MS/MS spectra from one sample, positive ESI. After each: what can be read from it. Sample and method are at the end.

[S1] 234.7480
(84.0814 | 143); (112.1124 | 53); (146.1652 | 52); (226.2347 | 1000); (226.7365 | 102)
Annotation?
No confident formula. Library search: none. RT = 574 s

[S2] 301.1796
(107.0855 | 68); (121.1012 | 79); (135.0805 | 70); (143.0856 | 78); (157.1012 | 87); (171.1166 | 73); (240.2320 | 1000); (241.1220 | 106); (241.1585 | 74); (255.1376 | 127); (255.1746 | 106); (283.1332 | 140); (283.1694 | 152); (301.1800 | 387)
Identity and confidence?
Losses from the precursor: H2O to 283.1694, CH2O2 to 255.1746, C2H6O to 255.1376. Composition C19H25O3+; not identified further. Some main peaks are unassigned, so the spectrum may be mixed. RT = 539 s

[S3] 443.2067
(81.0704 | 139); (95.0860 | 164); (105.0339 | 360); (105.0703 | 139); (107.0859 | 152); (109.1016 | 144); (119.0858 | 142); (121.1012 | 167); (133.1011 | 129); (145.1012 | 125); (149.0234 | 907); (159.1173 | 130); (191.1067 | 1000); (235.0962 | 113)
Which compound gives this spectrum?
Peaks explained: 191.1067 C12H15O2+, 149.0234 C8H5O3+, 105.0339 C7H5O+. Best ion formula, uncertain: C25H31O7+. (p = 0.54). RT = 616 s

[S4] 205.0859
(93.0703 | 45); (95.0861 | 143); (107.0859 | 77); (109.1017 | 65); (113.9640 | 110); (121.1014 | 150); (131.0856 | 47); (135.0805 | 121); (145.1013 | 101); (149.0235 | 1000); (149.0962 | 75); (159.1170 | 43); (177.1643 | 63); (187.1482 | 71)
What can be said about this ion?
Losses from the precursor: C4H8 to 149.0235. Fragments: 149.0962 C10H13O+, 149.0235 C8H5O3+, 135.0805 C9H11O+, 131.0856 C10H11+, 121.1014 C9H13+, 107.0859 C8H11+. [M+H-H2O]+ of C12H14O4; probably Monobutyl phthalate, CCCCOC(=O)c1ccccc1C(=O)O or a near isomer. (p = 0.80). RT = 636 s.
Chance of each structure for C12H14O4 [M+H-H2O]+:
  Monobutyl phthalate, CCCCOC(=O)c1ccccc1C(=O)O (0.45)
  Diethyl phthalate, CCOC(=O)c1ccccc1C(=O)OCC (0.14)
  tert-Butyl hydrogen phthalate, CC(C)(C)OC(=O)c1ccccc1C(=O)O (0.04)
  none of these (0.37)

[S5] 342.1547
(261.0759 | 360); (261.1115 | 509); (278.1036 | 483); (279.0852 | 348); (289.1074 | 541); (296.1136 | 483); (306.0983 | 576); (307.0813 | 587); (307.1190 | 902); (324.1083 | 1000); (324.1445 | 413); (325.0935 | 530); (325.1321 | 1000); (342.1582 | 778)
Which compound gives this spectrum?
Losses from the precursor: H2O to 324.1445, H2O + NH3 to 307.1190, C2H6O to 296.1136. No confident formula. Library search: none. RT = 165 s

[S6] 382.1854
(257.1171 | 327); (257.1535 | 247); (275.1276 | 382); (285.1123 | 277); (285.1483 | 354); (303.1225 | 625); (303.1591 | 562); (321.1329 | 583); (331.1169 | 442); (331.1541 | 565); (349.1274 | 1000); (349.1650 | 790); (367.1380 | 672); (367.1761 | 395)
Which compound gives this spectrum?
Best ion formula, uncertain: C19H28NO7+. RT = 316 s

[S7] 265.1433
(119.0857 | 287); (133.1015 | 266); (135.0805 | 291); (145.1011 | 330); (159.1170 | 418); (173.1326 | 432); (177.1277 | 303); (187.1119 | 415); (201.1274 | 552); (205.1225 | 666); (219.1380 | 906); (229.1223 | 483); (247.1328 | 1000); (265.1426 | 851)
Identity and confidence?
Losses from the precursor: H2O to 247.1328, CH2O2 to 219.1380, C2H4O2 to 205.1225, CH2O2 + H2O to 201.1274. Assigned ions: 247.1328 C15H19O3+, 219.1380 C14H19O2+, 205.1225 C13H17O2+. Tentatively CC(C(=O)O)=C1CCC2(C)CCC(=O)C(C)C2C1=O or a related isomer (C15H20O4, [M+H]+). (p = 0.58). RT = 453 s.
Chance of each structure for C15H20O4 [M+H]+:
  CC(C(=O)O)=C1CCC2(C)CCC(=O)C(C)C2C1=O (0.10)
  none of these (0.90)

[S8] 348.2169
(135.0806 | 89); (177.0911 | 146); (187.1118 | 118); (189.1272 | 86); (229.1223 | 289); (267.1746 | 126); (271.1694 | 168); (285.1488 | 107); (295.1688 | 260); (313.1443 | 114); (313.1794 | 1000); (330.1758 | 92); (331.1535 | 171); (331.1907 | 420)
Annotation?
Losses from the precursor: NH3 to 331.1907. Assigned ions: 331.1907 C20H27O4+, 271.1694 C18H23O2+, 229.1223 C15H17O2+, 177.0911 C11H13O2+. C20H30NO4+; most likely C20H26O4 as [M+NH4]+. No structure assigned. RT = 490 s

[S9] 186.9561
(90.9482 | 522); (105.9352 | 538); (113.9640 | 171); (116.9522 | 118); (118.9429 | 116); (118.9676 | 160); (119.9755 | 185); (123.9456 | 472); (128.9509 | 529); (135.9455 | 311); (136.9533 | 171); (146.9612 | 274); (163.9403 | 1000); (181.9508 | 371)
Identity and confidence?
Likely inorganic or metal-containing ion. (p = 0.80). RT = 815 s

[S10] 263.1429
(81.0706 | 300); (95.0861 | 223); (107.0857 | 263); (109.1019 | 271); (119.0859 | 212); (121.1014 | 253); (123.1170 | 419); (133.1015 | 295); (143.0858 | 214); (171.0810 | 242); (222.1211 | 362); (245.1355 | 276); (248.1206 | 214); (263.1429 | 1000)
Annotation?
Main product ions: 171.0810 C12H11O+, 121.1014 C9H13+, 109.1019 C8H13+, 107.0857 C8H11+, 95.0861 C7H11+, 81.0706 C6H9+. Best ion formula, uncertain: C19H19O+. (p = 0.86). RT = 629 s

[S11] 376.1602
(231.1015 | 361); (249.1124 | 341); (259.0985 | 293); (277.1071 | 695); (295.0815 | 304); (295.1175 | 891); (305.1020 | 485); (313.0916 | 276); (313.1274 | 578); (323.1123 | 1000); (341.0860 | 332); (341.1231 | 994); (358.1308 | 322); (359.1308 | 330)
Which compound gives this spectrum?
Losses from the precursor: H2O + NH3 to 341.1231. C16H26NO9+; most likely C16H22O9 as [M+NH4]+. No structure assigned. (p = 0.98). RT = 210 s

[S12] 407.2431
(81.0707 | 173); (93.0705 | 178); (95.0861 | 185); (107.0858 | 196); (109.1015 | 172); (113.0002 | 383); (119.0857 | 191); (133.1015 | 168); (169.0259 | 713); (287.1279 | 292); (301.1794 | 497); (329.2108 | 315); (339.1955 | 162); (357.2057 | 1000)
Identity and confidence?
Peaks explained: 119.0857 C9H11+, 109.1015 C8H13+, 107.0858 C8H11+, 95.0861 C7H11+, 93.0705 C7H9+, 81.0707 C6H9+. C23H35O6+; most likely C23H34O6 as [M+H]+. No structure assigned. (p = 0.86). RT = 595 s

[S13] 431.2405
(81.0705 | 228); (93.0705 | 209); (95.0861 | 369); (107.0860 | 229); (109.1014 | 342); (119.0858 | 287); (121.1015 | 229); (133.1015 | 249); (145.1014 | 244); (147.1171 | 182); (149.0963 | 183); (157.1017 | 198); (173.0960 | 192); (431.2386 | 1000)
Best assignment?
Low-mass fragments fit 149.0963 C10H13O+, 121.1015 C9H13+, 119.0858 C9H11+, 109.1014 C8H13+, 107.0860 C8H11+, 95.0861 C7H11+, 93.0705 C7H9+, 81.0705 C6H9+. Tentative formulas, best first: C23H36NaO6+, score 0.10. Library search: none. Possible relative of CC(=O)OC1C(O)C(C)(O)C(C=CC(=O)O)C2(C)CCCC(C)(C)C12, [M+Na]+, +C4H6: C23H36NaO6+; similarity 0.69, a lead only. RT = 631 s

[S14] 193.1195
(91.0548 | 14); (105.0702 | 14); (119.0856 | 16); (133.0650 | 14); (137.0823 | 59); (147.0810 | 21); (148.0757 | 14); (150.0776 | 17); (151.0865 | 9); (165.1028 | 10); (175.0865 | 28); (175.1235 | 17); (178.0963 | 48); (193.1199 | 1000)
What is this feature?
Best ion formula, uncertain: C8H13N6+. The call may need more than this one scan. (p = 0.84). RT = 177 s

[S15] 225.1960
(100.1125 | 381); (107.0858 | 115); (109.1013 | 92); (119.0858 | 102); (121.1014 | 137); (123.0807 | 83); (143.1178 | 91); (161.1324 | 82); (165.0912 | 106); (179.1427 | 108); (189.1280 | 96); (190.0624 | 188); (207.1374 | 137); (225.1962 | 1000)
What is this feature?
[M+H]+ of C13H24N2O; best candidate, uncertain: Dicyclohexylurea, O=C(NC1CCCCC1)NC1CCCCC1. (p = 0.62). RT = 511 s.
Chance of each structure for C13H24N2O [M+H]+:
  Dicyclohexylurea, O=C(NC1CCCCC1)NC1CCCCC1 (0.62)
  none of these (0.38)

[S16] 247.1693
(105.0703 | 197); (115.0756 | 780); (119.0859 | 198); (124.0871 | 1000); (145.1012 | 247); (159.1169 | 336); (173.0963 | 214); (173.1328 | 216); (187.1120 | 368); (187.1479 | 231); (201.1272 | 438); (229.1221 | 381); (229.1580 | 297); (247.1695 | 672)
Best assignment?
Losses from the precursor: C2H6O to 201.1272, C2H4O2 to 187.1479. Composition C16H23O2+; not identified further. (p = 1.00). RT = 517 s

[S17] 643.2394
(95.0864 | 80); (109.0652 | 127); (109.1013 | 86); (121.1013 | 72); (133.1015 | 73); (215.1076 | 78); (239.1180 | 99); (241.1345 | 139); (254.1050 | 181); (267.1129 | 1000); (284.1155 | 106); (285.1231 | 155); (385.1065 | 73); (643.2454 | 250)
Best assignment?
C34H35N4O9+; most likely C34H34N4O9 as [M+H]+. No structure assigned. A better scan would help confirm this. (p = 0.84). RT = 490 s

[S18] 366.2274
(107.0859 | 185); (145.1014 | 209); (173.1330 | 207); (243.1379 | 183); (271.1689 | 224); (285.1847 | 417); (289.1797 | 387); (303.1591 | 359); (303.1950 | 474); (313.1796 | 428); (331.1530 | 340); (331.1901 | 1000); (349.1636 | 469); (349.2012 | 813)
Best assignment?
Losses from the precursor: NH3 to 349.2012. C20H32NO5+; most likely C20H28O5 as [M+NH4]+. No structure assigned. RT = 520 s

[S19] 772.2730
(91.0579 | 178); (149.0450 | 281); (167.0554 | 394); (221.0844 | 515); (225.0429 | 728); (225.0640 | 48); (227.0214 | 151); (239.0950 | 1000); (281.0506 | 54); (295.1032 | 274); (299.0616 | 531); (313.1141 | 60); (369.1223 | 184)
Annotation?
Likely siloxane background ion. (p = 0.95). RT = 715 s

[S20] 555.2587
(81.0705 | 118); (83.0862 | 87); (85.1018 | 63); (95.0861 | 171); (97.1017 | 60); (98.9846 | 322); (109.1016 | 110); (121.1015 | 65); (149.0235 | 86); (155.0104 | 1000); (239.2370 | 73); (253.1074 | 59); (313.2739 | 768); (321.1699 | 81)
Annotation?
Low-mass fragments fit 121.1015 C9H13+, 109.1016 C8H13+, 97.1017 C7H13+, 95.0861 C7H11+, 85.1018 C6H13+, 83.0862 C6H11+, 81.0705 C6H9+. No confident formula. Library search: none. RT = 612 s

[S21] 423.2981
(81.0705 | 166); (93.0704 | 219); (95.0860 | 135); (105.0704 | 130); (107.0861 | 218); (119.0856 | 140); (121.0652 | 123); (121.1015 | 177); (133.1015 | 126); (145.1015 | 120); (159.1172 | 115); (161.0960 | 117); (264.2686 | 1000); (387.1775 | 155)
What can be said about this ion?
Tentatively Sphingosyl PE (d18:1), CCCCCCCCCCCCCC=CC(O)C(N)COP(=O)(O)OCCN or a related isomer (C20H43N2O5P, [M+H]+). (p = 0.63). RT = 544 s.
Chance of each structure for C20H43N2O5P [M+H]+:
  Sphingosyl PE (d18:1), CCCCCCCCCCCCCC=CC(O)C(N)COP(=O)(O)OCCN (0.63)
  none of these (0.37)

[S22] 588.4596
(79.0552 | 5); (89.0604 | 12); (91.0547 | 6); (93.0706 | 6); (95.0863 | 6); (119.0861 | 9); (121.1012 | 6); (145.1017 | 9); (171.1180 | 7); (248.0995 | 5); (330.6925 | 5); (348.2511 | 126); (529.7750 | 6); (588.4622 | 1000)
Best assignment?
Best ion formula, uncertain: C34H63NNaO5+. A better scan would help confirm this. (p = 0.77). RT = 753 s.
Chance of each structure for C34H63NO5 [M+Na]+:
  CC(C)CCCCCCCC=CCCC(=O)OC(CCCCCCCCCCCC(C)C)CC(=O)NCC(=O)O (0.27)
  none of these (0.73)

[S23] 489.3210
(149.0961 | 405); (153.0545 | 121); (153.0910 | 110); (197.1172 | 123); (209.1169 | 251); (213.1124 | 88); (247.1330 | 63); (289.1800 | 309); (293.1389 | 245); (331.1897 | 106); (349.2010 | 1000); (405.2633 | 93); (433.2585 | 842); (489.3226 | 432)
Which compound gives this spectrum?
Best ion formula, uncertain: C29H45O6+. (p = 0.84). RT = 657 s

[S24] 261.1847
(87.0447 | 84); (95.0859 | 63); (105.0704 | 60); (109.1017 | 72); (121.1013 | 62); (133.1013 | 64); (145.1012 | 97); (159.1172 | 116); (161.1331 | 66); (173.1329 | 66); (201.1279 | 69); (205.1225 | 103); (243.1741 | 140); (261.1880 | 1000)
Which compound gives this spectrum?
Losses from the precursor: H2O to 243.1741, C4H8 to 205.1225. Low-mass fragments fit 173.1329 C13H17+, 161.1331 C12H17+, 159.1172 C12H15+, 121.1013 C9H13+, 109.1017 C8H13+, 105.0704 C8H9+, 95.0859 C7H11+, 87.0447 C4H7O2+. Tentative formulas, best first: C17H25O2+, score 0.94. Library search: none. RT = 624 s

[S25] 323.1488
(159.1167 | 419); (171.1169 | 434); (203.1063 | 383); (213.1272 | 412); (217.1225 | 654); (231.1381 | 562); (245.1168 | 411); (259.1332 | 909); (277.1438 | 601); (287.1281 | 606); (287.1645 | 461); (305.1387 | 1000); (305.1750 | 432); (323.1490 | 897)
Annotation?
Losses from the precursor: H2O to 305.1387, 2 H2O to 287.1281, CH2O2 to 277.1438, CH2O2 + H2O to 259.1332. Assigned ions: 305.1387 C17H21O5+, 259.1332 C16H19O3+. C17H23O6+; most likely C17H22O6 as [M+H]+. No structure assigned. (p = 0.83). RT = 359 s.
Chance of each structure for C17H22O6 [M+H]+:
  CC1CC2OC(=O)C3(C)C2C(OC3(C)O)C2(C)C(=O)C3OC3C12 (0.08)
  CC1CCC23C4C(=O)OC2(OC2OC(=O)C4C2(C)C3(C)C)C1O (0.07)
  CC(C)(C)C12CC3OC(=O)C4(CCCC34C13COC(=O)C3O)O2 (0.06)
  none of these (0.79)

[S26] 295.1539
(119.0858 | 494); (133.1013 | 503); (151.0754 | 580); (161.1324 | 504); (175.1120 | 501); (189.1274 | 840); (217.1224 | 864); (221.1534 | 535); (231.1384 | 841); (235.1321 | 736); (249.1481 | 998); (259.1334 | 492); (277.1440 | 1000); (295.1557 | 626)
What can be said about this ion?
Losses from the precursor: H2O to 277.1440, 2 H2O to 259.1334, CH2O2 + H2O to 231.1384, C2H2O3 to 221.1534. C16H23O5+; most likely C16H22O5 as [M+H]+. No structure assigned. (p = 0.80). RT = 450 s

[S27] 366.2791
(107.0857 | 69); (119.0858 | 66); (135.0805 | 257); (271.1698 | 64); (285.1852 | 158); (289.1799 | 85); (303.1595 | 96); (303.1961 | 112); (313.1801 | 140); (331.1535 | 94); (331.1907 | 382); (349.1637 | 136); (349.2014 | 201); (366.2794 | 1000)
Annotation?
Low-mass fragments fit 135.0805 C9H11O+, 119.0858 C9H11+, 107.0857 C8H11+. No confident formula. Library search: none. RT = 526 s

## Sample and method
Source given for the study: environmental samples
Acquired on: Q Exactive
Preparation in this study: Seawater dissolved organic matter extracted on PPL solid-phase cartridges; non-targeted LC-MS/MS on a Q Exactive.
Extract: PPL solid-phase extraction
Material: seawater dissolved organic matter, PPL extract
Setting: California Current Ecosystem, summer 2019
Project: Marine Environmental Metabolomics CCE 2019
